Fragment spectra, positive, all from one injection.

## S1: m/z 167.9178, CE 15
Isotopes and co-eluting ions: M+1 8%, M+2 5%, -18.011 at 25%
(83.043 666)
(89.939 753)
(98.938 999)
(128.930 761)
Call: Reads as inorganic or metal-containing ion. This scan alone may not settle the call. (p = 0.78). Retention 9 s.

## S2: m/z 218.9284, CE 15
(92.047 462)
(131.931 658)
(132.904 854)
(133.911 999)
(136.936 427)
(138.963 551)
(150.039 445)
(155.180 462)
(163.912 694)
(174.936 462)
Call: Neutral losses: HPO3 to 138.963. Retention 17 s.

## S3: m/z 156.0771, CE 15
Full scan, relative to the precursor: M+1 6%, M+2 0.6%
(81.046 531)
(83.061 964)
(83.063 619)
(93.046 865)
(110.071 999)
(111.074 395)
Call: [M+H]+ of C6H9N3O2, probably histidine, NC(Cc1c[nH]cn1)C(=O)O. Class: Carboxylic acids and derivatives. (p = 0.87). Retention 42 s.
Structure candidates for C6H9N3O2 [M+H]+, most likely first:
- histidine, NC(Cc1c[nH]cn1)C(=O)O 0.87
- other 0.13

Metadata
Mass spectrometer: Waters SYNAPT G2-S
